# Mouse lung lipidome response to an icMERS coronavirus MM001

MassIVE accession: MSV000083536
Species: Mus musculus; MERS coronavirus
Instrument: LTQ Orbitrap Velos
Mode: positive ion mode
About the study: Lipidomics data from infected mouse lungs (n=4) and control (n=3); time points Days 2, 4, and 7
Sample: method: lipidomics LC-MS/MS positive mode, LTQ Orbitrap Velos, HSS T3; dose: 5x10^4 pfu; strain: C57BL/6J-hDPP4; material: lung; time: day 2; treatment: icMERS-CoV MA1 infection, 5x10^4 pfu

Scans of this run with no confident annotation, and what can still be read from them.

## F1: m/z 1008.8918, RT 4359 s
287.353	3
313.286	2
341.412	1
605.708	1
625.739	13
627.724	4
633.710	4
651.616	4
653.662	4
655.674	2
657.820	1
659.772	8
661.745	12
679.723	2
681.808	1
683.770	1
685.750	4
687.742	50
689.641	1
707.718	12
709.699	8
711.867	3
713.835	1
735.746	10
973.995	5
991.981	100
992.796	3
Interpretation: Ion formula probably C65H118NO6+. Some main peaks are unassigned, so the spectrum may be mixed.

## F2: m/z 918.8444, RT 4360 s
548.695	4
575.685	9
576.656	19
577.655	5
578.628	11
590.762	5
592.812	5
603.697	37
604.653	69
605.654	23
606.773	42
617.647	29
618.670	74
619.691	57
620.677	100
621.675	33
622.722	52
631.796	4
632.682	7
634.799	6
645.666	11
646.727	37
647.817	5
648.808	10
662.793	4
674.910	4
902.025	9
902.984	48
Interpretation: Ion formula probably C58H112NO6+.

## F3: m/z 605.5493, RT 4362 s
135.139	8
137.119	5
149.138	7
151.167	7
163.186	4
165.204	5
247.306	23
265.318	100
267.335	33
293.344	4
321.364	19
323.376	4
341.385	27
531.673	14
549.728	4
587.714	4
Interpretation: Ion formula C39H73O4+; adduct and structure open. This scan alone may not settle the call.

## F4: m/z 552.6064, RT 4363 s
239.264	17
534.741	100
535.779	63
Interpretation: Ion formula probably C37H78NO+.

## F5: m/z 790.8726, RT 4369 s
184.073	1
268.300	1
282.316	2
294.316	1
296.332	9	C20H42N+
297.335	1
478.535	1
506.566	3	C35H72N+
507.570	1
520.582	4	C36H74N+
521.585	1
534.598	57	C37H76N+
535.601	20
538.593	5	C36H76NO+
539.596	2
562.629	4	C39H80N+
563.633	2
590.659	1
772.865	15	C54H110N+
773.869	8
790.875	100	precursor
Interpretation: Tentatively N,N-dioctadecyloctadecan-1-amine oxide, CCCCCCCCCCCCCCCCCC[N+]([O-])(CCCCCCCCCCCCCCCCCC)CCCCCCCCCCCCCCCCCC or a related isomer (C54H111NO, [M+H]+).
Candidates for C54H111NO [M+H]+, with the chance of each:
N,N-dioctadecyloctadecan-1-amine oxide, CCCCCCCCCCCCCCCCCC[N+]([O-])(CCCCCCCCCCCCCCCCCC)CCCCCCCCCCCCCCCCCC, p=60%
something else, p=40%

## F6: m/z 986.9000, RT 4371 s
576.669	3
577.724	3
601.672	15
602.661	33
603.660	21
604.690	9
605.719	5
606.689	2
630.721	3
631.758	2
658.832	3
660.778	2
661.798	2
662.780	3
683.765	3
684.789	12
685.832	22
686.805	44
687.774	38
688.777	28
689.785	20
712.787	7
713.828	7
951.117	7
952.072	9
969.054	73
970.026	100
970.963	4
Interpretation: Ion formula probably C63H118NO6+. The selected precursor is its M+2 isotope peak.

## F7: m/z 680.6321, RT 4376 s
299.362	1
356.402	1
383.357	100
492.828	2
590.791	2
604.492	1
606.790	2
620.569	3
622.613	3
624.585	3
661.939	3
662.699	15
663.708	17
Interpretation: Candidate ion formulas, none certain: C46H82NO2+, score 0.12. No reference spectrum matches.

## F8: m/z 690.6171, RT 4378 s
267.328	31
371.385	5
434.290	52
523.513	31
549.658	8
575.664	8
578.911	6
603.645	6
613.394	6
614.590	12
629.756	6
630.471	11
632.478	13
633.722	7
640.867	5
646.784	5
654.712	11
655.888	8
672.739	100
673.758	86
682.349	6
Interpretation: Ion formula probably C47H80NO2+. This scan alone may not settle the call.
